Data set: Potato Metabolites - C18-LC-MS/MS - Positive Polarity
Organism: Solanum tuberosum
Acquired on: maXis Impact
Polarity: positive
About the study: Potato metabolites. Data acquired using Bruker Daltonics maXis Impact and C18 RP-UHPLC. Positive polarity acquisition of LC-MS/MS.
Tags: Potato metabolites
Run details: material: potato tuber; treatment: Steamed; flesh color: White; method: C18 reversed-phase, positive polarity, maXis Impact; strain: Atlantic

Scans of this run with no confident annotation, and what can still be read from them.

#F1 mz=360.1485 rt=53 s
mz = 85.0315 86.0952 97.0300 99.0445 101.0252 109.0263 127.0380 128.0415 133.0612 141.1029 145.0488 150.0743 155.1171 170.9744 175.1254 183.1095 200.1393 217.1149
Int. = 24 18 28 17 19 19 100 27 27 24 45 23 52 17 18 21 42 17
Tentative composition C12H26NO11+. A better scan would help confirm this.

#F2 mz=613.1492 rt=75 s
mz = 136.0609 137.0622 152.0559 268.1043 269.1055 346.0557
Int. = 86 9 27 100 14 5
Likely formula C20H25N10O11P ([M+H]+, ion C20H26N10O11P+). Class: Purine nucleotides. Confidence 0.96.
Structure candidates for C20H25N10O11P [M+H]+, most likely first: 30% Nc1nc2c(ncn2C2OC(COP(=O)(O)OC3C(CO)OC(n4cnc5c(N)ncnc54)C3O)C(O)C2O)c(=O)[nH]1 | 21% Nc1nc2c(ncn2C2OC(CO)C(O)C2OP(=O)(O)OCC2OC(n3cnc4c(N)ncnc43)C(O)C2O)c(=O)[nH]1 | 9% Nc1nc2c(ncn2C2OC(CO)C(OP(=O)(O)OCC3OC(n4cnc5c(N)ncnc54)C(O)C3O)C2O)c(=O)[nH]1 | 40% none of these

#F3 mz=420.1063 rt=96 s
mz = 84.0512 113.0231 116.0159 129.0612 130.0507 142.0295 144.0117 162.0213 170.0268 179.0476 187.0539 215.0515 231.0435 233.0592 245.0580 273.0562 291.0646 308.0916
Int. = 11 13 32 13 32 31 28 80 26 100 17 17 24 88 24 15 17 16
Likely formula C15H21N3O9S ([M+H]+, ion C15H22N3O9S+). Class: Carboxylic acids and derivatives. Confidence 0.89.
Peak formulas, by exact mass: 113.0231 C5H5O3+ | 116.0159 C4H6NOS+ | 130.0507 C5H8NO3+ | 144.0117 C5H6NO2S+ | 162.0213 C5H8NO3S+ | 170.0268 C7H8NO2S+ | 245.0580 C9H13N2O4S+ (loss of C6H9NO5) | 291.0646 C10H15N2O6S+ (loss of C5H7NO3)

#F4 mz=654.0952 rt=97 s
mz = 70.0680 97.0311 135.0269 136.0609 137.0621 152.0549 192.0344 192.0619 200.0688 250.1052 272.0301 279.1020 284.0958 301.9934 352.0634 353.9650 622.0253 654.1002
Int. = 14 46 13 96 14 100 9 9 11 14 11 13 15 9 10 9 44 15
Tentative composition C19H26N7O15P2+. Confidence 0.63.
Structure candidates for C19H25N7O15P2 [M+H]+, most likely first: 21% Nc1ncnc2c1ncn2C1OC(CO)C(OP(=O)(O)OCC2OC(n3ccc(=O)[nH]c3=O)C(O)C2OP(=O)(O)O)C1O | 8% Nc1ncnc2c1ncn2C1OC(COP(=O)(OCC2OC(n3ccc(=O)[nH]c3=O)C(O)C2O)OP(=O)(O)O)C(O)C1O | 5% Nc1ncnc2c1ncn2C1OC(COP(=O)(O)OP(=O)(O)OCC2OC(n3ccc(=O)[nH]c3=O)C(O)C2O)C(O)C1O | 4% Nc1ncnc2c1ncn2C1OC(CO)C(OP(=O)(O)OCC2OC(n3ccc(=O)[nH]c3=O)C(O)C2O)C1OP(=O)(O)O | 3% Nc1ncnc2c1ncn2C1OC(CO)C(O)C1OP(=O)(OCC1OC(n2ccc(=O)[nH]c2=O)C(O)C1O)OP(=O)(O)O | 59% none of these
Peak formulas, by exact mass: 152.0549 C4H10NO5+ | 654.1002 precursor

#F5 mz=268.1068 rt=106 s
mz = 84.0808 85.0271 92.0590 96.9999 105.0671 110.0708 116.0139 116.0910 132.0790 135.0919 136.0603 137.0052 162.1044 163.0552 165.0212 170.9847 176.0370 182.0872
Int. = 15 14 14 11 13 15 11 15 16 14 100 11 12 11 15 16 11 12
Low-mass fragments fit 84.0808 C5H10N+.

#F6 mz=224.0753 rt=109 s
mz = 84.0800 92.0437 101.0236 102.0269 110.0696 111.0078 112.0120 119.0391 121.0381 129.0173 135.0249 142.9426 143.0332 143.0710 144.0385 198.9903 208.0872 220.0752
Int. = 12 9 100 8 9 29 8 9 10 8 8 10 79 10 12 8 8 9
Tentative composition C7H14NO7+. Confidence 0.73.
Structure candidates for C7H10O7 [M+NH4]+, most likely first: 10% 3-Hydroxy-3-(methoxycarbonyl)pentanedioic acid, COC(=O)C(O)(CC(=O)O)CC(=O)O | 90% none of these
Peak formulas, by exact mass: 84.0800 C5H10N+ (loss of C2H4O7) | 101.0236 C4H5O3+ (loss of C3H9NO4) | 111.0078 C5H3O3+ (loss of C2H11NO4) | 129.0173 C5H5O4+ (loss of C2H9NO3) | 143.0332 C6H7O4+ (loss of CH7NO3)

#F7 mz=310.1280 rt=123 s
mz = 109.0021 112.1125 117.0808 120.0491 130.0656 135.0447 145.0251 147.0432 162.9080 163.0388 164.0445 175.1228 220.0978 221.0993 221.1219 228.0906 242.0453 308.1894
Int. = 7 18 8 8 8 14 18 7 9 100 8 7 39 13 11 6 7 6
Likely formula C15H19NO6 ([M+H]+, ion C15H20NO6+). Confidence 0.78.
Peak formulas, by exact mass: 112.1125 C7H14N+ (loss of C8H6O6) | 130.0656 C9H8N+ (loss of C6H12O6) | 135.0447 C8H7O2+ (loss of C7H13NO4) | 147.0432 C9H7O2+ (loss of C6H13NO4) | 163.0388 C9H7O3+ (loss of C6H13NO3) | 220.0978 C12H14NO3+ (loss of C3H6O3)

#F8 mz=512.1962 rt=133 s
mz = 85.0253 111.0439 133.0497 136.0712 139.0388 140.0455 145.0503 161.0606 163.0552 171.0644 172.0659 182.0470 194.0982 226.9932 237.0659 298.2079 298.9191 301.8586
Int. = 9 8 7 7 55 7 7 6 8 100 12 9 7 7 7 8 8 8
Likely formula C20H30O14 ([M+NH4]+, ion C20H34NO14+). Confidence 0.72.
Structure candidates for C20H30O14 [M+NH4]+, most likely first: 10% COc1cc(OC2OC(CO)C(O)C(O)C2O)cc(OC)c1OC1OC(CO)C(O)C(O)C1O | 90% none of these
Peak formulas, by exact mass: 111.0439 C6H7O2+ | 133.0497 C5H9O4+ | 139.0388 C7H7O3+ | 145.0503 C6H9O4+ | 171.0644 C8H11O4+

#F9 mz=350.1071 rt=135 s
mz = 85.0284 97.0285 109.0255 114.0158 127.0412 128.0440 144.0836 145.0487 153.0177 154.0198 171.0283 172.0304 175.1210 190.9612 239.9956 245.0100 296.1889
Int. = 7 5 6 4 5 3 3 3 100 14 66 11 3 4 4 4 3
Tentative composition C13H20NO10+. Confidence 0.77.
Structure candidates for C13H16O10 [M+NH4]+, most likely first: 11% 6-O-galloyl-glucose, O=C(OCC1OC(O)C(O)C(O)C1O)c1cc(O)c(O)c(O)c1 | 89% none of these
Peak formulas, by exact mass: 85.0284 C4H5O2+ | 97.0285 C5H5O2+ | 153.0177 C7H5O4+ (loss of C6H15NO6) | 171.0283 C7H7O5+ (loss of C6H13NO5)

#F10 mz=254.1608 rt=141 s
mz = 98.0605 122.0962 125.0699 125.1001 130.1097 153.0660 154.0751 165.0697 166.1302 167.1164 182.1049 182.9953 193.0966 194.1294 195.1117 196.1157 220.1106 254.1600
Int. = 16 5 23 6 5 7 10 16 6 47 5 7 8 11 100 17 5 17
Tentatively Verpacamide A, NC(N)=NCCCC1NC(=O)C2CCCN2C1=O or a related isomer (C11H19N5O2, [M+H]+). Class: Carboxylic acids and derivatives. Confidence 0.63.
Structure candidates for C11H19N5O2 [M+H]+, most likely first: 63% Verpacamide A, NC(N)=NCCCC1NC(=O)C2CCCN2C1=O | 37% none of these
Peak formulas, by exact mass: 98.0605 C5H8NO+ (loss of C6H12N4O) | 122.0962 C8H12N+ (loss of C3H8N4O2) | 125.0699 C6H9N2O+ (loss of C5H11N3O) | 153.0660 C7H9N2O2+ (loss of C4H11N3) | 167.1164 C9H15N2O+ (loss of C2H5N3O) | 193.0966 C10H13N2O2+ (loss of CH7N3) | 194.1294 C10H16N3O+ (loss of CH4N2O) | 195.1117 C10H15N2O2+ (loss of CH5N3) | 254.1600 precursor

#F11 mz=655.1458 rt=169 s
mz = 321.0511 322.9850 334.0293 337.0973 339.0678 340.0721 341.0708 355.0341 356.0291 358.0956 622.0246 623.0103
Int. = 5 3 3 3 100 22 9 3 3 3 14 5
Tentative composition C26H32NaO18+. A better scan would help confirm this. Confidence 0.74.
Peak formulas, by exact mass: 341.0708 C11H17O12+

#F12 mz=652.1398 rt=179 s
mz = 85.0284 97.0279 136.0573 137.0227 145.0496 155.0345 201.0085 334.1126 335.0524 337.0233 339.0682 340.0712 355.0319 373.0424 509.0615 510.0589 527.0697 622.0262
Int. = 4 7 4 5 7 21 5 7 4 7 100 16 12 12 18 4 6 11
Candidate ion formulas, none certain: C21H36NO18P2+, score 0.13.

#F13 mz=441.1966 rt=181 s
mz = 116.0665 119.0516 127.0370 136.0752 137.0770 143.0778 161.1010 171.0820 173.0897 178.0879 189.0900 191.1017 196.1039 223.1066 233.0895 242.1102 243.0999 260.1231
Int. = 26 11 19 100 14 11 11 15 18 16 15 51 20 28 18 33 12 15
Tentative composition C19H29N4O8+. Confidence 0.56.
Peak formulas, by exact mass: 127.0370 C4H5N3O2+• | 136.0752 C8H10NO+ | 189.0900 C12H13O2+ | 191.1017 C7H15N2O4+ | 223.1066 C11H15N2O3+ | 243.0999 C15H15O3+ (loss of C4H14N4O5) | 260.1231 C10H18N3O5+ (loss of C9H11NO3)

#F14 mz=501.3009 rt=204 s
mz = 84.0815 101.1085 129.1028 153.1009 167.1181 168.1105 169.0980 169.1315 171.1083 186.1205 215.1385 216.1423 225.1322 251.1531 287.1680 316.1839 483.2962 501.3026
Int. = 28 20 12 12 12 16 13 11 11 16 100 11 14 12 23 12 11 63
Tentative composition C22H41N6O7+. A better scan would help confirm this. Confidence 0.55.
Peak formulas, by exact mass: 84.0815 C5H10N+ | 153.1009 C8H13N2O+ | 167.1181 C9H15N2O+ | 168.1105 C6H12N6+• | 215.1385 C10H19N2O3+ | 251.1531 C17H19N2+ | 287.1680 C7H23N6O6+ | 501.3026 precursor

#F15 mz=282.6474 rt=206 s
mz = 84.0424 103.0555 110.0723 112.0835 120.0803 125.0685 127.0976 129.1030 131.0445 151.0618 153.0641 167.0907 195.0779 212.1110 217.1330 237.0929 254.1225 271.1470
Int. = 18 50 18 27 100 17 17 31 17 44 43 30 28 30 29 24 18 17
No confident match or formula.

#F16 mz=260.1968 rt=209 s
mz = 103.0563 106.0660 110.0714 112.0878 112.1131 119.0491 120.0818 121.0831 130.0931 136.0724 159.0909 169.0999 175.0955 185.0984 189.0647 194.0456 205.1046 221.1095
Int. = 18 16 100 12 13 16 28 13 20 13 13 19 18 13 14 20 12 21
Unassigned.

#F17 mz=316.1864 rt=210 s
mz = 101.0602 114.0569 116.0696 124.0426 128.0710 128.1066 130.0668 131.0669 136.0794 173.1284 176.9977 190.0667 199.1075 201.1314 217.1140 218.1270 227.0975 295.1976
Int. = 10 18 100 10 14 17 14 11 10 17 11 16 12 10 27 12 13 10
Likely formula C14H25N3O5 ([M+H]+, ion C14H26N3O5+). Confidence 0.77.
Structure candidates for C14H25N3O5 [M+H]+, most likely first: 15% Thr-Val-Pro, CC(C)C(NC(=O)C(N)C(C)O)C(=O)N1CCCC1C(=O)O | 10% Leu-Ser-Pro, CC(C)CC(N)C(=O)NC(CO)C(=O)N1CCCC1C(=O)O | 9% Ser-Leu-Pro, CC(C)CC(NC(=O)C(N)CO)C(=O)N1CCCC1C(=O)O | 8% Ser-Ile-Pro, CCC(C)C(NC(=O)C(N)CO)C(=O)N1CCCC1C(=O)O | 6% Val-Thr-Pro, CC(C)C(N)C(=O)NC(C(=O)N1CCCC1C(=O)O)C(C)O | 52% none of these
Peak formulas, by exact mass: 101.0602 C5H9O2+ | 116.0696 C5H10NO2+ | 128.0710 C6H10NO2+ (loss of C8H16N2O3) | 128.1066 C7H14NO+ (loss of C7H12N2O4) | 173.1284 C8H17N2O2+ (loss of C6H9NO3) | 199.1075 C9H15N2O3+ (loss of C5H11NO2) | 218.1270 C12H16N3O+ (loss of C2H10O4)

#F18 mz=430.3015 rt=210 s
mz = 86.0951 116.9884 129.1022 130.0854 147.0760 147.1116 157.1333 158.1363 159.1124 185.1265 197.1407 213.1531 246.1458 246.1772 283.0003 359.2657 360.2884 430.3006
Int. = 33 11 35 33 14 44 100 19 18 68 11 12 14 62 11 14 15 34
Tentative composition C20H40N5O5+. Confidence 0.53.
Peak formulas, by exact mass: 86.0951 C5H12N+ | 130.0854 C6H12NO2+ | 147.0760 C5H11N2O3+ | 147.1116 C6H15N2O2+ | 157.1333 C8H17N2O+ | 159.1124 C7H15N2O2+ | 359.2657 C17H35N4O4+ (loss of C3H5NO) | 430.3006 precursor

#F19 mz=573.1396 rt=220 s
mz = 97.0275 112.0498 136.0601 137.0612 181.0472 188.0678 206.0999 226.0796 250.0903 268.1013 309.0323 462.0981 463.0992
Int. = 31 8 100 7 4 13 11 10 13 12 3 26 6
Tentatively Nc1ccn(C2OC(CO)C(O)C2OP(=O)(O)OCC2OC(n3cnc4c(N)ncnc43)C(O)C2O)c(=O)n1 or a related isomer (C19H25N8O11P, [M+H]+). Class: Pyrimidine nucleotides. Confidence 0.53.
Structure candidates for C19H25N8O11P [M+H]+, most likely first: 17% Nc1ccn(C2OC(COP(=O)(O)OC3C(CO)OC(n4cnc5c(N)ncnc54)C3O)C(O)C2O)c(=O)n1 | 15% Nc1ccn(C2OC(COP(=O)(O)OC3C(O)C(CO)OC3n3cnc4c(N)ncnc43)C(O)C2O)c(=O)n1 | 13% Nc1ccn(C2OC(CO)C(O)C2OP(=O)(O)OCC2OC(n3cnc4c(N)ncnc43)C(O)C2O)c(=O)n1 | 5% CpA, Nc1ccn(C2OC(CO)C(OP(=O)(O)OCC3OC(n4cnc5c(N)ncnc54)C(O)C3O)C2O)c(=O)n1 | 50% none of these
Peak formulas, by exact mass: 97.0275 C5H5O2+ | 112.0498 C4H6N3O+

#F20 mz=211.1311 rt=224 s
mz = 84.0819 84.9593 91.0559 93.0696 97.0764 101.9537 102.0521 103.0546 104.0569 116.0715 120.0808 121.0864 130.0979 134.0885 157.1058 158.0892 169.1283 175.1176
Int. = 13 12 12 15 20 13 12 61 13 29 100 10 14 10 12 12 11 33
Low-mass fragments fit 93.0696 C7H9+.

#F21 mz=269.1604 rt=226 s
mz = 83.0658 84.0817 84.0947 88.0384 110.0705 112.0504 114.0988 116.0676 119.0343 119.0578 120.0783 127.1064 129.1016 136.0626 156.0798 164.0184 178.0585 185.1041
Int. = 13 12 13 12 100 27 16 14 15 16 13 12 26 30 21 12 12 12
Likely formula C12H20N4O3 ([M+H]+, ion C12H21N4O3+). A better scan would help confirm this. Confidence 0.74.
Peak formulas, by exact mass: 84.0817 C5H10N+ (loss of C7H11N3O3) | 88.0384 C3H6NO2+ (loss of C9H15N3O) | 110.0705 C5H8N3+ (loss of C7H13NO3) | 112.0504 C4H6N3O+ (loss of C8H15NO2) | 119.0343 C5H3N4+ (loss of C7H18O3) | 136.0626 C7H8N2O+• | 156.0798 C11H10N+ (loss of CH11N3O3)

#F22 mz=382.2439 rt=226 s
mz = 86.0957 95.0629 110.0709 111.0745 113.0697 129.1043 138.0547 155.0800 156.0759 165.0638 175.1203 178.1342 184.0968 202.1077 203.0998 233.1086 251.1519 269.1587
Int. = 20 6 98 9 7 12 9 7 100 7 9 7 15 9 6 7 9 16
Tentative composition C18H32N5O4+. A better scan would help confirm this. Confidence 0.72.
Peak formulas, by exact mass: 86.0957 C5H12N+ | 110.0709 C5H8N3+ | 113.0697 C5H9N2O+ | 138.0547 C7H8NO2+ | 156.0759 C6H10N3O2+ | 178.1342 C10H16N3+ | 184.0968 C9H14NO3+ (loss of C9H18N4O) | 251.1519 C17H19N2+ (loss of CH13N3O4) | 269.1587 C12H21N4O3+ (loss of C6H11NO)

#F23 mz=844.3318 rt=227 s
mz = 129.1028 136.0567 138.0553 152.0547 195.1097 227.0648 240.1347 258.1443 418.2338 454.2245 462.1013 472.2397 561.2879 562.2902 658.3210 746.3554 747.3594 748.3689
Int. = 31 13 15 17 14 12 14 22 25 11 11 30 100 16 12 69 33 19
Losses from the precursor: H3PO4 to 746.3554. Low-mass fragments fit 138.0553 C7H8NO2+.

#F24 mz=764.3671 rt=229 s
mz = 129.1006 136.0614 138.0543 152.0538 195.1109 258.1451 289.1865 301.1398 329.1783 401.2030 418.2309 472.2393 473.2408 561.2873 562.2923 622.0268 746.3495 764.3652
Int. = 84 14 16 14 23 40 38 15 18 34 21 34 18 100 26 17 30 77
Tentatively CC(=O)NC1C(O)OC(CO)C(O)C1OC(C)C(=O)NC(C)C(=O)NC(CCC(=O)NC(CCCCN)C(=O)NC(C)C(=O)NC(C)C(=O)O)C(=O)O or a related isomer (C31H53N7O15, [M+H]+). Class: Polypeptides. Confidence 0.59.
Structure candidates for C31H53N7O15 [M+H]+, most likely first: 59% CC(=O)NC1C(O)OC(CO)C(O)C1OC(C)C(=O)NC(C)C(=O)NC(CCC(=O)NC(CCCCN)C(=O)NC(C)C(=O)NC(C)C(=O)O)C(=O)O | 41% none of these
Peak formulas, by exact mass: 136.0614 C5H6N5+ | 138.0543 C7H8NO2+ | 289.1865 C12H25N4O4+ | 473.2408 C17H37N4O11+ | 561.2873 C23H41N6O10+ | 746.3495 C31H52N7O14+ (loss of H2O) | 764.3652 precursor

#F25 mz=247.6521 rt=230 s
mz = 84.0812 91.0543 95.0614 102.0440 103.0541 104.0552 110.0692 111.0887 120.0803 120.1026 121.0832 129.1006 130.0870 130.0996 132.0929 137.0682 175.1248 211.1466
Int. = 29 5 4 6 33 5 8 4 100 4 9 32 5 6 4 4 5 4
No annotation.
